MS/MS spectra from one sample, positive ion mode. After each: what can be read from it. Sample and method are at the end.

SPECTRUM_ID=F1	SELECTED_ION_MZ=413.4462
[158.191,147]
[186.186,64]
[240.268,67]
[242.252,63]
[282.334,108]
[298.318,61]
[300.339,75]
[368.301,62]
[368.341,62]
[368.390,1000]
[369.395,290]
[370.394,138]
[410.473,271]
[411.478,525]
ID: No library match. No formula scored well. Precursor loses C2H7N to 368.390. Fragments with one fitting formula: 158.191 C10H24N+. Retention time: 9.7 min.

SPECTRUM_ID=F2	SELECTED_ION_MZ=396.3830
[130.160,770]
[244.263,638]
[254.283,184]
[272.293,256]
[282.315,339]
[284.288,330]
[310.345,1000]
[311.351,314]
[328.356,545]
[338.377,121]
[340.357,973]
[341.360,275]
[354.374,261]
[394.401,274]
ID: Tentative composition C25H50NO2+. A better scan would help confirm this. Retention time: 9.7 min.

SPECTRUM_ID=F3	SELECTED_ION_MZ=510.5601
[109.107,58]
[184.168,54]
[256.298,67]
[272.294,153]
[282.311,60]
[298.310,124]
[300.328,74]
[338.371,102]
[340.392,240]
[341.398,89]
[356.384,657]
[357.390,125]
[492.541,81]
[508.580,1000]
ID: Tentative composition C34H72NO+. A better scan would help confirm this. Much of the strong signal is not assigned to this ion. Retention time: 9.9 min.

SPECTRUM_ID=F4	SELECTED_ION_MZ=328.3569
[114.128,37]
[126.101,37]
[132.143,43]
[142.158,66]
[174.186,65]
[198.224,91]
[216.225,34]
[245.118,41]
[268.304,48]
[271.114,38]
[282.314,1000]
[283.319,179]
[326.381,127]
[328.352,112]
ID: Composition C21H46NO+; not identified further. A better scan would help confirm this. Retention time: 10.0 min.

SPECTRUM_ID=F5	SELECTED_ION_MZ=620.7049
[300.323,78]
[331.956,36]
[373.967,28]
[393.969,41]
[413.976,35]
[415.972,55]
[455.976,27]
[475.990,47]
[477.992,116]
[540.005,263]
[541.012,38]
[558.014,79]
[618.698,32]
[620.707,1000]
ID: Reads as inorganic or metal-containing ion. Estimated probability 0.80. Retention time: 10.0 min.

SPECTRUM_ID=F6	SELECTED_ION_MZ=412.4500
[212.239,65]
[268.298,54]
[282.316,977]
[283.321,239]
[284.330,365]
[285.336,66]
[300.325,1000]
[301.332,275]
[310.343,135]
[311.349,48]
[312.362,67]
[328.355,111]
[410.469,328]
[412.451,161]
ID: Likely formula C27H58NO ([M]+, ion C27H58NO+). A better scan would help confirm this. Estimated probability 0.84. Retention time: 10.0 min.
Fragment ions: 282.316: C19H40N+; 300.325: C19H42NO+; 312.362: C21H46N+; 412.451: C27H58NO+ (precursor)

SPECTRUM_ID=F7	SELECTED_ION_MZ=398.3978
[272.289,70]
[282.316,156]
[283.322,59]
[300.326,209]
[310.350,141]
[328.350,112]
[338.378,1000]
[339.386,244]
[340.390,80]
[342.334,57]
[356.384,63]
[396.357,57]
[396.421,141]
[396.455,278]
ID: Tentative composition C25H52NO2+. A better scan would help confirm this. Estimated probability 0.85. Retention time: 10.1 min.
Fragment ions: 282.316: C19H40N+; 300.326: C19H42NO+ (C6H10O lost); 338.378: C23H48N+ (C2H4O2 lost)

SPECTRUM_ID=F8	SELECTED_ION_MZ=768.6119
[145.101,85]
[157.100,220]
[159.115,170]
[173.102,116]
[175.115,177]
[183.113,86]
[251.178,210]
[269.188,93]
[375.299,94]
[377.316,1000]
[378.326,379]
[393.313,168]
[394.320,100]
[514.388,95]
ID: Tentative composition C48H82NO6+. Retention time: 10.1 min.

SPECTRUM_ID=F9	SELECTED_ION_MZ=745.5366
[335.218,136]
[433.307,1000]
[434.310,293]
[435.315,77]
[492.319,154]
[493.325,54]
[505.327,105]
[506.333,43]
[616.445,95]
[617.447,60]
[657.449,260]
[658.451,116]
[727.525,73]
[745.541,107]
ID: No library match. Candidate ion formulas, none certain: C43H73N2O8+ 0.59. The first would be C43H72N2O8 as [M+H]+. Assuming C43H73N2O8+: assigned ions: 727.525 C43H71N2O7+, 657.449 C38H61N2O7+, 505.327 C28H45N2O6+, 433.307 C25H41N2O4+, 335.218 C15H31N2O6+. Retention time: 10.2 min.

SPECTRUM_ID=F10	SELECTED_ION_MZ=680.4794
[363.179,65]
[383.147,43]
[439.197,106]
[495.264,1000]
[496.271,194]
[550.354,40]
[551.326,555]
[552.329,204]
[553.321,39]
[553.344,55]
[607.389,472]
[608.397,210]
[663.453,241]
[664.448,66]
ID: Likely Tris(2,4-di-tert-butylphenyl)phosphate, CC(C)(C)c1ccc(OP(=O)(Oc2ccc(C(C)(C)C)cc2C(C)(C)C)Oc2ccc(C(C)(C)C)cc2C(C)(C)C)c(C(C)(C)C)c1 (C42H63O4P, [M+NH4]+). Retention time: 10.3 min.

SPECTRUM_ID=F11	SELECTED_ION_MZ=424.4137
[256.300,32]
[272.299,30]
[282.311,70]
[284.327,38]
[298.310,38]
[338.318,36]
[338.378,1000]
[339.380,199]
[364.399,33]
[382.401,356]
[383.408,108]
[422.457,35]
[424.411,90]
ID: Tentative composition C27H54NO2+. A better scan would help confirm this. Estimated probability 0.70. Retention time: 10.3 min.
Fragment ions: 338.378: C23H48N+ (C4H6O2 lost)

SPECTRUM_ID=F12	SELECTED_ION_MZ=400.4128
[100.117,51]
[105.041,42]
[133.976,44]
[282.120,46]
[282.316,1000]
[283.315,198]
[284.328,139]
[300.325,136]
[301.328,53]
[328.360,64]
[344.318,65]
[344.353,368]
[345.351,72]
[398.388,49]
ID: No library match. Candidate ion formulas, none certain: C25H54NO2+ 0.43. Precursor loses C4H8 to 344.353. Retention time: 10.3 min.

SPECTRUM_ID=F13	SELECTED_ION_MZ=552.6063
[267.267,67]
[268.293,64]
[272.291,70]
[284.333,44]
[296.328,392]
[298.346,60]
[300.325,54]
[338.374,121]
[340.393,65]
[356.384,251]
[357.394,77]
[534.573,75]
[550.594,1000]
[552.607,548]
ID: Composition C37H78NO+; not identified further. A better scan would help confirm this. Retention time: 10.4 min.

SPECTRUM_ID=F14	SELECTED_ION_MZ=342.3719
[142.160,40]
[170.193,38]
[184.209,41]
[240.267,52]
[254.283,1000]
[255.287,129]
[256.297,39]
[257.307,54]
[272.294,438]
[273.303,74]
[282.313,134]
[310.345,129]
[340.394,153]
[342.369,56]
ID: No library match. Candidate ion formulas, none certain: C22H48NO+ 0.42. Retention time: 10.5 min.

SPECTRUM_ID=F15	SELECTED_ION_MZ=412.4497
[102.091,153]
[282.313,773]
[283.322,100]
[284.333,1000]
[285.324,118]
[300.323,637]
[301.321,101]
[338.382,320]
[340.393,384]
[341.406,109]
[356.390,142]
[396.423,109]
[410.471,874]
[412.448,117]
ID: Tentative composition C27H58NO+. A better scan would help confirm this. Retention time: 10.5 min.

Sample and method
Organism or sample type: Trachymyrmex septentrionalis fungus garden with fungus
Mass spectrometer: maXis
Study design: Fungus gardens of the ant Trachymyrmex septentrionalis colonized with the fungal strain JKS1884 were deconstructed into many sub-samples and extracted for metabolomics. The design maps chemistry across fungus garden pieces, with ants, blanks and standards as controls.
Extract: dichloromethane-methanol 2:1
Material: fungus garden
Method: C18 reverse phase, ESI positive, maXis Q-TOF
Strain: JKS1884
Title: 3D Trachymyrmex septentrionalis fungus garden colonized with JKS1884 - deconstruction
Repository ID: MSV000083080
